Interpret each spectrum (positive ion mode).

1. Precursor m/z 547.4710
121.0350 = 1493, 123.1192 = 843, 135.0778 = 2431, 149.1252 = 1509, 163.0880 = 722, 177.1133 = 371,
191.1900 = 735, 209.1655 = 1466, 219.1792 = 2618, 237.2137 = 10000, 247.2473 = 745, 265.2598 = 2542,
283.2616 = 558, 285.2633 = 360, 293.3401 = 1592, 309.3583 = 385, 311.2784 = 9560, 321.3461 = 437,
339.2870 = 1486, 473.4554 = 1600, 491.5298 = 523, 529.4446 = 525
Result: Tentative composition C35H63O4+. A better scan would help confirm this. Some main peaks are unassigned, so the spectrum may be mixed. Retention time: 26.7 min.

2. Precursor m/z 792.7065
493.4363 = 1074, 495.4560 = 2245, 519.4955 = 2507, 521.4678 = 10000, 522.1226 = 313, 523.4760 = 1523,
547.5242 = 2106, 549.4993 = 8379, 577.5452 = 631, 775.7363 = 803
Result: Tentative composition C49H94NO6+. Retention time: 27.0 min.

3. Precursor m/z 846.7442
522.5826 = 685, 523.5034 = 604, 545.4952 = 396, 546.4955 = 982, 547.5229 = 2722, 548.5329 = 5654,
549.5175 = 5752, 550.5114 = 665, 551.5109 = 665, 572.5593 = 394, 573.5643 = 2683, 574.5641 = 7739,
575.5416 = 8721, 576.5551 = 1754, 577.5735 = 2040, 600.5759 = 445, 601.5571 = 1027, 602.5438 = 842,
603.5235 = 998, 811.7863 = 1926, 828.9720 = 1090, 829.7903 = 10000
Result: Tentative composition C53H98NO6+. What was isolated is the M+2 isotope of that ion. Retention time: 27.0 min.

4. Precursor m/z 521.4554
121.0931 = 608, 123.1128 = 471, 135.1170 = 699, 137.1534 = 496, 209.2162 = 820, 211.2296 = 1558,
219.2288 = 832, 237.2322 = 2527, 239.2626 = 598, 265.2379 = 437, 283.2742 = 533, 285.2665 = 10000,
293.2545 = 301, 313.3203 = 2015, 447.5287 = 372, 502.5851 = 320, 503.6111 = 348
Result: Ion formula C33H61O4+; adduct and structure open. A better scan would help confirm this. Some main peaks are unassigned, so the spectrum may be mixed. Retention time: 26.9 min.

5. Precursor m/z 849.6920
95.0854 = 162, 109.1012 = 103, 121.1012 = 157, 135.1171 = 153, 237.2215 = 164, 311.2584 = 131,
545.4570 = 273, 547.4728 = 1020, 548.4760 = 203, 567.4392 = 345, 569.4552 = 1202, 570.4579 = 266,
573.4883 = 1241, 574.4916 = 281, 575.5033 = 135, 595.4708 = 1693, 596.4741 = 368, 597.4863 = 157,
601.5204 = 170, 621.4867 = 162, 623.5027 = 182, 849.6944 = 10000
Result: Tentative composition C53H94NaO6+. Retention time: 26.9 min.
Peak assignments: 849.6944 C53H94NaO6+ (precursor); 621.4867 C39H66NaO4+; 601.5204 C39H69O4+; 575.5033 C37H67O4+; 573.4883 C37H65O4+; 547.4728 C35H63O4+; 545.4570 C35H61O4+; 311.2584 C19H35O3+; 237.2215 C16H29O+; 135.1171 C10H15+; 121.1012 C9H13+; 109.1012 C8H13+; 95.0854 C7H11+

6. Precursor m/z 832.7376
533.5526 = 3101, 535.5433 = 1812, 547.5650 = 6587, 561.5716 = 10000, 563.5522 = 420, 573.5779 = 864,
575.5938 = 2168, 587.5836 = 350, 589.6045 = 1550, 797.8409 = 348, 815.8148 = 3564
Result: Tentative composition C52H98NO6+. Retention time: 27.0 min.

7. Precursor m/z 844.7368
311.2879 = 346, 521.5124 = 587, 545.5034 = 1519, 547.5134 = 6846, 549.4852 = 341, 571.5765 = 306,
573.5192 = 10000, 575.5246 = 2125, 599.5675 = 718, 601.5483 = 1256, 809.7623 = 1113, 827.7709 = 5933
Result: Tentative composition C53H98NO6+. Retention time: 26.9 min.

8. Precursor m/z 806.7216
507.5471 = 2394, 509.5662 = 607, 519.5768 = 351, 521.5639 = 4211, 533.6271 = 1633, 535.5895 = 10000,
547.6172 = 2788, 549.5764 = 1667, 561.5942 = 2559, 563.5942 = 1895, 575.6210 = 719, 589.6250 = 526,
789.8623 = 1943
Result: Tentative composition C50H96NO6+. Retention time: 27.0 min.

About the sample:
Source: Homo sapiens
Mass spectrometer: LTQ Orbitrap Velos
Preparation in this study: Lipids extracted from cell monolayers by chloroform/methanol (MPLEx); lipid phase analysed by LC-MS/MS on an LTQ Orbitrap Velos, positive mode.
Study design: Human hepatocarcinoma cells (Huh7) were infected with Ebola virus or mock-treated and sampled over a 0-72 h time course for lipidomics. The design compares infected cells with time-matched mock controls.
Run details: extract: chloroform/methanol lipid phase (MPLEx); time: 48 h; treatment: Ebola virus infection; material: hepatocarcinoma cell line cells; method: lipidomics LC-MS/MS positive mode, LTQ Orbitrap Velos
Project: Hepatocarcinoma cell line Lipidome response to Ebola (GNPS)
